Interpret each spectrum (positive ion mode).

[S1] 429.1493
305.1080 3
305.1566 100 C12H26NaO7+
306.1599 9
331.1726 8 C14H28NaO7+ (loss of H3PO4)
349.1829 58 C14H30NaO8+ (loss of HPO3)
350.1866 11
351.0791 3
367.1191 3
411.1387 21 C14H29NaO10P+ (loss of H2O)
412.1429 5
429.1494 71 C14H31NaO11P+ (precursor)
Assignment: Ion formula probably C14H31NaO11P+. Another ion of the same compound would help confirm this. RT 1.1 min.

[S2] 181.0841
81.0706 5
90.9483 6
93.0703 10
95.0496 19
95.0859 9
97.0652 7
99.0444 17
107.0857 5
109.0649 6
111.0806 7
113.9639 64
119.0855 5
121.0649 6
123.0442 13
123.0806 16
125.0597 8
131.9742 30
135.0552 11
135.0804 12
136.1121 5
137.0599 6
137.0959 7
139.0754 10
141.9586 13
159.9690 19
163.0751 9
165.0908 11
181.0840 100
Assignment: Ion formula probably C8H14NaO3+. Another ion of the same compound would help confirm this. RT 1.1 min.

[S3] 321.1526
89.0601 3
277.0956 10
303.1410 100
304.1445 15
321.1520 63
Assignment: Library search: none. Ranked ion formulas (unconfirmed): C18H25O3S+ (score 0.19, explains 37%). RT 1.1 min.

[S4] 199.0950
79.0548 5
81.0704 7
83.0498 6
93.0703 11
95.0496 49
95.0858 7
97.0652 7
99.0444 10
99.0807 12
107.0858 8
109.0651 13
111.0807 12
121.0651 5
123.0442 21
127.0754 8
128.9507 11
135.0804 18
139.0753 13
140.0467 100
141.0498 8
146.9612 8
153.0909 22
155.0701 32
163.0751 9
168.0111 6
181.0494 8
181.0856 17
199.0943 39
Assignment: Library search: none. No confident formula. Precursor loses H2O to 181.0856, CH2O2 to 153.0909. By mass alone: 155.0701 C8H11O3+, 135.0804 C9H11O+, 127.0754 C7H11O2+, 123.0442 C7H7O2+, 121.0651 C8H9O+, 111.0807 C7H11O+, 109.0651 C7H9O+, 107.0858 C8H11+, 99.0807 C6H11O+, 99.0444 C5H7O2+, 97.0652 C6H9O+, 95.0858 C7H11+, 95.0496 C6H7O+, 93.0703 C7H9+, 81.0704 C6H9+. RT 1.1 min.

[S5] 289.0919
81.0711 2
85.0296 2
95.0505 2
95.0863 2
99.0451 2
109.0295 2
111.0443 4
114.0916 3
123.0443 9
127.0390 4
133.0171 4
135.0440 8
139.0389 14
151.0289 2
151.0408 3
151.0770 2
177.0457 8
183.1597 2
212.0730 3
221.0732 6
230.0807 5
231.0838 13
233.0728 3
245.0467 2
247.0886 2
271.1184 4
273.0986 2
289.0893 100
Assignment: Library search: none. No confident formula. Precursor loses C6H10O5 to 127.0390, C6H12O6 to 109.0295. By mass alone: 139.0389 C7H7O3+, 127.0390 C6H7O3+, 123.0443 C7H7O2+, 114.0916 C6H12NO+, 111.0443 C6H7O2+. RT 1.1 min.

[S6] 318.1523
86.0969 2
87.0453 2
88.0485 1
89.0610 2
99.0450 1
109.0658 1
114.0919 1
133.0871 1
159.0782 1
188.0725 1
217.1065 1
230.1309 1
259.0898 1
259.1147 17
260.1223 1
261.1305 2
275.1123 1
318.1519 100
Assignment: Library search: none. Ranked ion formulas (unconfirmed): C18H24NO2S+ (score 0.31, explains 49%). By mass alone: 86.0969 C5H12N+. RT 1.1 min.

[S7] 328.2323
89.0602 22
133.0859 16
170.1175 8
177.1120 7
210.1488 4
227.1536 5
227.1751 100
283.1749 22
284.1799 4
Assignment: Ion formula probably C14H34NO7+. A better scan would help confirm this. Some main peaks are unassigned, so the spectrum may be mixed. RT 1.1 min.

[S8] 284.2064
89.0602 62 C4H9O2+
90.0634 4
133.0859 52
134.0892 5
151.0964 5 C6H15O4+
177.1120 9
195.1222 3
239.1486 100 C10H23O6+ (loss of C2H7N)
240.1519 14
Assignment: [M+NH4]+ of C12H26O6; best candidate, uncertain: 3,6,9,12,15-Pentaoxaheptadecan-1-ol, CCOCCOCCOCCOCCOCCO. Likely class: Organooxygen compounds. RT 1.1 min.
Candidates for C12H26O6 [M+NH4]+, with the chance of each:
- 55% 3,6,9,12,15-Pentaoxaheptadecan-1-ol, CCOCCOCCOCCOCCOCCO
- 45% none of these

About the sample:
Source given for the study: drinking fountain
Acquired on: Q Exactive
Preparation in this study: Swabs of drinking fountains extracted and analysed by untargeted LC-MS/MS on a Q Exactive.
Setting: public drinking fountain
Material: drinking fountain swab
Dataset: Wide MS Course Human Habitat Group 5
Repository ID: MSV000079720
